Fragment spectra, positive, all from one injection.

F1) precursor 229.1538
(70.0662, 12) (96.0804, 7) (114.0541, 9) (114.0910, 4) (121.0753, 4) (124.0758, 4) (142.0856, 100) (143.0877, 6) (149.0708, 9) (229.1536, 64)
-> Tentatively Tmap, CC(C(=O)N1CCCC1C(=O)[O-])[N+](C)(C)C (C11H21N2O3, [M]+). (p = 0.68). RT = 0.4 min.
Peaks:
- 96.0804 C6H10N+
- 114.0541 C5H8NO2+
- 114.0910 C6H12NO+
- 124.0758 C7H10NO+
- 142.0856 C7H12NO2+ (loss of C4H9NO)
- 149.0708 C8H9N2O+ (loss of C3H12O2)
- 229.1536 precursor
Candidates, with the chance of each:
- 68% Tmap, CC(C(=O)N1CCCC1C(=O)[O-])[N+](C)(C)C as [M]+
- 3% C[N+](C)(C)CCC(=O)N1CCCC1C(=O)O as [M]+ (in silico)
- 29% none of these

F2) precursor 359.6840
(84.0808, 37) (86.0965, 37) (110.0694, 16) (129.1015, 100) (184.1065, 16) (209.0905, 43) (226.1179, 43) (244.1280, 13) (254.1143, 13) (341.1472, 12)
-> By mass alone: 86.0965 C5H12N+, 84.0808 C5H10N+. Possible markers: 86.0965 (leucine or isoleucine immonium), 84.0808 (lysine or pipecolate immonium). Formula: undetermined. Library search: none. RT = 2.8 min

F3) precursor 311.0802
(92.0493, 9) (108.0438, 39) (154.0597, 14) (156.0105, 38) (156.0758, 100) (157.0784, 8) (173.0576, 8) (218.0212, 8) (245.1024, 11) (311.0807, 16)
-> [M+H]+ of C12H14N4O4S, probably Sulfadimethoxine, COc1cc(NS(=O)(=O)c2ccc(N)cc2)nc(OC)n1. Class: Benzene and substituted derivatives. (p = 0.79). RT = 4.4 min.
Peaks:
- 92.0493 C6H6N+ (piece *c1ccc(N)cc1)
- 108.0438 C6H6NO+
- 154.0597 C6H8N3O2+ (piece *Nc1cc(OC)nc(OC)n1)
- 156.0105 C6H6NO2S+ (piece *S(=O)(=O)c1ccc(N)cc1)
- 156.0758 C6H10N3O2+ (piece *Nc1cc(OC)nc(OC)n1)
- 218.0212 C6H8N3O4S+ (piece *S(=O)(=O)Nc1cc(OC)nc(OC)n1)
- 245.1024 C12H13N4O2+ (loss of H2O2S)
- 311.0807 precursor
Candidates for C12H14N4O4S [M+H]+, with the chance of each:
- 79% Sulfadimethoxine, COc1cc(NS(=O)(=O)c2ccc(N)cc2)nc(OC)n1
- 9% sulphamoprine, COc1cc(OC)nc(NS(=O)(=O)c2ccc(N)cc2)n1
- 5% Sulfadoxine, COc1ncnc(NS(=O)(=O)c2ccc(N)cc2)c1OC
- 7% none of these

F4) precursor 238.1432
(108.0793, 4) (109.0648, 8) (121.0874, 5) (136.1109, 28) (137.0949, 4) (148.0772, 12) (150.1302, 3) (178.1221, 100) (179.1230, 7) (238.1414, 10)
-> C13H20NO3+; most likely C13H19NO3 as [M+H]+. No structure assigned. (p = 0.86). RT = 5.4 min.
Peaks:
- 109.0648 C7H9O+
- 136.1109 C9H14N+
- 137.0949 C9H13O+
- 178.1221 C11H16NO+ (loss of C2H4O2)
- 238.1414 precursor

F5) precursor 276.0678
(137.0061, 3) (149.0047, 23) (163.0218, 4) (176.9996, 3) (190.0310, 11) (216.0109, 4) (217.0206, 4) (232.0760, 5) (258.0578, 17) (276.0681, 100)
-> C14H14NO3S+; most likely C14H13NO3S as [M+H]+. No structure assigned. (p = 0.80). RT = 1.1 min.
Peaks:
- 137.0061 C7H5OS+
- 149.0047 C8H5OS+
- 163.0218 C9H7OS+
- 176.9996 C9H5O2S+ (loss of C5H9NO)
- 190.0310 C10H8NOS+ (loss of C4H6O2)
- 216.0109 C11H6NO2S+ (loss of C3H8O)
- 258.0578 C14H12NO2S+ (loss of H2O)
- 276.0681 precursor

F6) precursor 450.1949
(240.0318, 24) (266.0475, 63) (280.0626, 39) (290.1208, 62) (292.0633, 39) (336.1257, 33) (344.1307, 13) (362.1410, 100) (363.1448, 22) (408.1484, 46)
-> Ion formula probably C23H32NO6S+. (p = 0.75). RT = 5.9 min.
Peaks:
- 240.0318 C10H10NO4S+
- 266.0475 C12H12NO4S+
- 280.0626 C13H14NO4S+
- 290.1208 C16H20NO2S+
- 292.0633 C14H14NO4S+
- 336.1257 C17H22NO4S+
- 344.1307 C19H22NO3S+
- 362.1410 C19H24NO4S+ (loss of C4H8O2)
- 408.1484 C20H26NO6S+ (loss of C3H6)

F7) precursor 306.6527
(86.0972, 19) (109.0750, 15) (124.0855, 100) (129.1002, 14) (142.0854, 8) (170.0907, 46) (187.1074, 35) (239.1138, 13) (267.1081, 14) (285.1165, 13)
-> By mass alone: 86.0972 C5H12N+. Possible markers: 86.0972 (leucine or isoleucine immonium). Formula: undetermined. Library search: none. RT = 1.0 min

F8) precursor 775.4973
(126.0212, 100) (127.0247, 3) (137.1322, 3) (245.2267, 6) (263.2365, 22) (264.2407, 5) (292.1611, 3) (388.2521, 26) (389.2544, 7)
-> Tentatively the lipid FA 18:2 amide of taurine (C20H37NO4S, [2M+H]+). This ion alone may not settle the call. (p = 0.60). RT = 6.8 min.
Peaks:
- 126.0212 C2H8NO3S+
- 263.2365 C18H31O+

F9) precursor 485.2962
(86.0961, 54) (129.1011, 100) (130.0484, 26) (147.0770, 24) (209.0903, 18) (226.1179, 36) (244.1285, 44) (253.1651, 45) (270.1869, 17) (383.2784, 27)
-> By mass alone: 86.0961 C5H12N+. Possible markers: 86.0961 (leucine or isoleucine immonium). Formula: undetermined. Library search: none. RT = 4.5 min

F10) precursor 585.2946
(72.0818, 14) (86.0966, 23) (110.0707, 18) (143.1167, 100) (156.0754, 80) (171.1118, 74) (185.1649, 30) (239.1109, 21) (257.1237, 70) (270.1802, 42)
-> By mass alone: 86.0966 C5H12N+, 72.0818 C4H10N+. Possible markers: 86.0966 (leucine or isoleucine immonium). Formula: undetermined. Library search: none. RT = 3.5 min

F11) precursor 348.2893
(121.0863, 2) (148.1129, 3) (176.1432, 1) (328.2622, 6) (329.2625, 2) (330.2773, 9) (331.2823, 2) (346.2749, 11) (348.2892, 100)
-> The ion is C22H38NO2+. RT = 5.9 min

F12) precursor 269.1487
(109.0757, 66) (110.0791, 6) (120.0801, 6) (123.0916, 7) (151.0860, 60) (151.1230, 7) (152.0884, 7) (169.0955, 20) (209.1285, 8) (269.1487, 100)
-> C13H21N2O4+; most likely C13H20N2O4 as [M+H]+. No structure assigned. This scan alone may not settle the call. (p = 0.87). RT = 0.8 min.
Peaks:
- 109.0757 C6H9N2+
- 120.0801 C8H10N+
- 123.0916 C7H11N2+
- 151.0860 C8H11N2O+
- 151.1230 C9H15N2+
- 169.0955 C8H13N2O2+
- 209.1285 C11H17N2O2+ (loss of C2H4O2)
- 269.1487 precursor

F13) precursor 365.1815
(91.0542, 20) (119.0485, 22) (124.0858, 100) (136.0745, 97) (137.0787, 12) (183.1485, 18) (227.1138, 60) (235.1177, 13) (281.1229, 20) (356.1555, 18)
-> By mass alone: 91.0542 C7H7+. Possible markers: 91.0542 (benzyl or tropylium). Formula: undetermined. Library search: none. RT = 2.3 min

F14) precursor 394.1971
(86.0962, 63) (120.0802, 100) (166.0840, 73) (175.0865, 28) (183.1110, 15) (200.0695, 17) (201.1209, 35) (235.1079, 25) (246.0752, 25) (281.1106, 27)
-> C19H28N3O6+; most likely C19H27N3O6 as [M+H]+. No structure assigned. (p = 0.99). RT = 3.6 min.
Peaks:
- 86.0962 C5H12N+
- 120.0802 C8H10N+
- 175.0865 C10H11N2O+
- 183.1110 C9H15N2O2+
- 200.0695 C12H10NO2+
- 201.1209 C9H17N2O3+
- 235.1079 C12H15N2O3+
- 246.0752 C13H12NO4+
- 281.1106 C13H17N2O5+
Candidates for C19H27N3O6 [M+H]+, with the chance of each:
- 30% Leu-Asp-Phe, CC(C)CC(N)C(=O)NC(CC(=O)O)C(=O)NC(Cc1ccccc1)C(=O)O
- 4% Ile-Asp-Phe, CCC(C)C(N)C(=O)NC(CC(=O)O)C(=O)NC(Cc1ccccc1)C(=O)O
- 66% none of these

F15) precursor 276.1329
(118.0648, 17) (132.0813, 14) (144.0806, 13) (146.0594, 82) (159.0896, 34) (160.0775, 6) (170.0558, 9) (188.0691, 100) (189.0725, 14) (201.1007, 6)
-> Likely Alanyl-tryptophan, CC(N)C(=O)NC(Cc1c[nH]c2ccccc12)C(=O)O or a close isomer (C14H17N3O3, [M+H]+). Class: Carboxylic acids and derivatives. (p = 0.71). RT = 2.0 min.
Peaks:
- 118.0648 C8H8N+
- 132.0813 C9H10N+
- 144.0806 C10H10N+
- 146.0594 C9H8NO+
- 170.0558 C6H8N3O3+
- 188.0691 C11H10NO2+ (loss of C3H8N2O)
- 201.1007 C12H13N2O+ (loss of C2H5NO2)
Candidates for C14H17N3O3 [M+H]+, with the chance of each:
- 71% Alanyl-tryptophan, CC(N)C(=O)NC(Cc1c[nH]c2ccccc12)C(=O)O
- 29% none of these

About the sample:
Source given for the study: food metagenome
Mass spectrometer: maXis
Material: food and beverage
Extract: ethanol
Method: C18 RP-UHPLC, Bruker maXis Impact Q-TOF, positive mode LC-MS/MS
Title: Global Foodomics dataset 3500
Accession: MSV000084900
